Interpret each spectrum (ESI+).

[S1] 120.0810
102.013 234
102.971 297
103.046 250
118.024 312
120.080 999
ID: Best ion formula, uncertain: C8H10N+. Retention 0.8 min.

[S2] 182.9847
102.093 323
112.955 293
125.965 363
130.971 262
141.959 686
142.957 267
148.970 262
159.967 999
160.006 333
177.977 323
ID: Reads as inorganic or metal-containing ion. This scan alone may not settle the call. Confidence 0.78. Retention 0.8 min.

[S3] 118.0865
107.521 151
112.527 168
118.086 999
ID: Composition C5H12NO2+; not identified further. This scan alone may not settle the call. Retention 0.8 min.

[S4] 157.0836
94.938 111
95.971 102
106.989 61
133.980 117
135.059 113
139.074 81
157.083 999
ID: Best ion formula, uncertain: C6H14NaO3+. This ion alone may not settle the call. Retention 0.9 min.

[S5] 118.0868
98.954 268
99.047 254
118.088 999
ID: Best ion formula, uncertain: C5H12NO2+. Retention 0.9 min.

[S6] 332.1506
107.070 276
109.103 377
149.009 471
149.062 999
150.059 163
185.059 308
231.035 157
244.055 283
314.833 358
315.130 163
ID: Best ion formula, uncertain: C18H22NO5+. This scan alone may not settle the call. Some main peaks are unassigned, so the spectrum may be mixed. Retention 0.9 min.

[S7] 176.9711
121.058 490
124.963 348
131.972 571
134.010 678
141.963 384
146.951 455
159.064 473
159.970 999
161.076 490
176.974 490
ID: Best ion formula, uncertain: CH7O6P2+. This scan alone may not settle the call. Some main peaks are unassigned, so the spectrum may be mixed. Retention 1.0 min.

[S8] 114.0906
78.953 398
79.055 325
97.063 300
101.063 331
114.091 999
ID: Best ion formula, uncertain: C6H12NO+. Retention 1.0 min.

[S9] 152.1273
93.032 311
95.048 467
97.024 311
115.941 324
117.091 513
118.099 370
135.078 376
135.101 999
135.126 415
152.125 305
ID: Best ion formula, uncertain: C6H18NO3+. This scan alone may not settle the call. Retention 1.0 min.

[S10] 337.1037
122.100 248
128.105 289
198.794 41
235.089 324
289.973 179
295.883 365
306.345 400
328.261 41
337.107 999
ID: Best ion formula, uncertain: C18H18NaO5+. This ion alone may not settle the call. Some main peaks are unassigned, so the spectrum may be mixed. Retention 1.2 min.

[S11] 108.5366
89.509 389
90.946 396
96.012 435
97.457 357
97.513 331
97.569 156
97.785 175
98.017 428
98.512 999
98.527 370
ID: Reads as inorganic or metal-containing ion. This scan alone may not settle the call. Confidence 0.73. Retention 1.2 min.

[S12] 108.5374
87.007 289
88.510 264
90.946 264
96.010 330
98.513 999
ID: Reads as inorganic or metal-containing ion. This scan alone may not settle the call. Confidence 0.77. Retention 1.3 min.

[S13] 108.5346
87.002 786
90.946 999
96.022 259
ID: Reads as inorganic or metal-containing ion. This scan alone may not settle the call. Confidence 0.78. Retention 1.3 min.

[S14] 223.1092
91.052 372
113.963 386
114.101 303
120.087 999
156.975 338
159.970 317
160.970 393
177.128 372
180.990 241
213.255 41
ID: Composition C11H15N2O3+; not identified further. This scan alone may not settle the call. Some main peaks are unassigned, so the spectrum may be mixed. Retention 1.3 min.

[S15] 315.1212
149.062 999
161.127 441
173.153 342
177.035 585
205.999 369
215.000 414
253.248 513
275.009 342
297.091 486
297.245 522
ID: Best ion formula, uncertain: C18H19O5+. This scan alone may not settle the call. Some main peaks are unassigned, so the spectrum may be mixed. Retention 1.4 min.

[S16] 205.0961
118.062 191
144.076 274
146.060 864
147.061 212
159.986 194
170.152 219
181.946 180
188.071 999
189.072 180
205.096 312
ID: Composition C11H13N2O2+; not identified further. This scan alone may not settle the call. Some main peaks are unassigned, so the spectrum may be mixed. Retention 1.4 min.

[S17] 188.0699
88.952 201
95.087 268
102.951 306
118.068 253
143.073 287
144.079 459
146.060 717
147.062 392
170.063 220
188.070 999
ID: Composition C11H10NO2+; not identified further. Retention 1.4 min.

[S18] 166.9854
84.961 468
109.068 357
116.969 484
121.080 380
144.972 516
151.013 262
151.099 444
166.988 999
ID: Reads as inorganic or metal-containing ion. This scan alone may not settle the call. Confidence 0.72. Retention 1.4 min.

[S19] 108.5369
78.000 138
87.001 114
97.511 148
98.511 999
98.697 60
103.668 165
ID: Reads as inorganic or metal-containing ion. This scan alone may not settle the call. Confidence 0.78. Retention 1.4 min.

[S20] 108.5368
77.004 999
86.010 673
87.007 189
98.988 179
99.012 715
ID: Reads as inorganic or metal-containing ion. This scan alone may not settle the call. Confidence 0.61. Retention 1.5 min.

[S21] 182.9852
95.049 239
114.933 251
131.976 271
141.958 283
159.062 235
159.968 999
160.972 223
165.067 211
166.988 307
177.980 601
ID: Reads as inorganic or metal-containing ion. This scan alone may not settle the call. Confidence 0.78. Retention 1.6 min.

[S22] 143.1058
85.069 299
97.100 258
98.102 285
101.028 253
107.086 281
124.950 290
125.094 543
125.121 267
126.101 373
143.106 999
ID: Composition C8H15O2+; not identified further. This scan alone may not settle the call. Retention 1.6 min.

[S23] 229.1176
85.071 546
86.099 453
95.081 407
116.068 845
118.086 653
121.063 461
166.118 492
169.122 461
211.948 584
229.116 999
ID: Composition C10H17N2O4+; not identified further. This scan alone may not settle the call. Some main peaks are unassigned, so the spectrum may be mixed. Retention 1.7 min.

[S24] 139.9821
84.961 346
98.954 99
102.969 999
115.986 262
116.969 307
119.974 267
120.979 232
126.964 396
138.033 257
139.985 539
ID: Reads as inorganic or metal-containing ion. This scan alone may not settle the call. Confidence 0.75. Retention 1.8 min.

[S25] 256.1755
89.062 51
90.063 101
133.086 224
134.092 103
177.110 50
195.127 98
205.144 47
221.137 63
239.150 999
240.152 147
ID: Likely pentaethylene glycol, OCCOCCOCCOCCOCCO (C10H22O6, [M+NH4]+). This scan alone may not settle the call. Confidence 0.82. Retention 1.9 min.
Candidates for C10H22O6 [M+NH4]+, with the chance of each: 0.82 pentaethylene glycol, OCCOCCOCCOCCOCCO; 0.18 something else
Fragment ions: m/z 133.086 C6H13O3+; m/z 177.110 C8H17O4+ loss of C2H9NO2; m/z 221.137 C10H21O5+ loss of H2O + NH3; m/z 239.150 C10H23O6+ loss of NH3

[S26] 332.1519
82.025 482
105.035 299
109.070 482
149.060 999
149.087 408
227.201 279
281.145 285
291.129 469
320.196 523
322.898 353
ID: Best ion formula, uncertain: C18H22NO5+. This scan alone may not settle the call. Some main peaks are unassigned, so the spectrum may be mixed. Retention 2.0 min.

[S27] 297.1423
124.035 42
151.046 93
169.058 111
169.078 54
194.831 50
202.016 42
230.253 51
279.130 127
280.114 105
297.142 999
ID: Composition C12H22N2NaO5+; not identified further. Retention 2.1 min.

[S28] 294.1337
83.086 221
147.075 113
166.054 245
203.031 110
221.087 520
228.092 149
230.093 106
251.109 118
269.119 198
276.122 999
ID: Likely formula C15H19NO5 ([M+H]+, ion C15H20NO5+). Some main peaks are unassigned, so the spectrum may be mixed. Retention 2.1 min.

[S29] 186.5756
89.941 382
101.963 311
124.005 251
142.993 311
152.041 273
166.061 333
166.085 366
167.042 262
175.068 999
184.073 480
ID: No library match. Formula: undetermined. Retention 2.1 min.

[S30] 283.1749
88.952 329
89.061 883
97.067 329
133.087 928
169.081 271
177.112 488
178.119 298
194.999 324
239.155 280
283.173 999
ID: Composition C12H27O7+; not identified further. Retention 2.2 min.

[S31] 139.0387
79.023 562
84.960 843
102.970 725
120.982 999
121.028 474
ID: Likely formula C7H6O3 ([M+H]+, ion C7H7O3+). Some main peaks are unassigned, so the spectrum may be mixed. Retention 2.2 min.

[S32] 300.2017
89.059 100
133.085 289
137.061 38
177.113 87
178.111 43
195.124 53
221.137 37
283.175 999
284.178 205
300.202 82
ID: Best ion formula, uncertain: C12H30NO7+. This ion alone may not settle the call. Confidence 0.86. Retention 2.2 min.
Fragment ions: m/z 89.059 C4H9O2+; m/z 133.085 C6H13O3+; m/z 195.124 C8H19O5+; m/z 283.175 C12H27O7+ loss of NH3; m/z 300.202 C12H30NO7+ precursor

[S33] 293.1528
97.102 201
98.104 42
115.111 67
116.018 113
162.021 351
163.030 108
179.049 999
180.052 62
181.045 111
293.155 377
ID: [M+H]+ of C12H24N2O4S; probably S-(1-hydroxy-3-methylhexan-3-yl)-cysteinylglycine, CCCC(C)(CCO)SCC(N)C(=O)NCC(=O)O or a near isomer. Confidence 0.72. Retention 2.3 min.
Candidates for C12H24N2O4S [M+H]+, with the chance of each: 0.72 S-(1-hydroxy-3-methylhexan-3-yl)-cysteinylglycine, CCCC(C)(CCO)SCC(N)C(=O)NCC(=O)O; 0.28 something else
Fragment ions: m/z 97.102 C7H13+; m/z 115.111 C7H15O+; m/z 162.021 C5H8NO3S+; m/z 179.049 C5H11N2O3S+; m/z 293.155 C12H25N2O4S+ precursor

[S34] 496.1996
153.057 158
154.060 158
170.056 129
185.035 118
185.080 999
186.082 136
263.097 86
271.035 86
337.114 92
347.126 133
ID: Best ion formula, uncertain: C20H34NO13+. Likely class: Organooxygen compounds. Confidence 0.63. Retention 2.3 min.
Fragment ions: m/z 185.080 C9H13O4+; m/z 337.114 C13H21O10+

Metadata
Sample origin: Homo sapiens
Mass spectrometer: maXis
Clinical group: healthy
Time: week 9
Method: C18 positive ESI, maXis Q-TOF
Material: skin swab, Armpit
Treatment: personal products resumed
Dataset: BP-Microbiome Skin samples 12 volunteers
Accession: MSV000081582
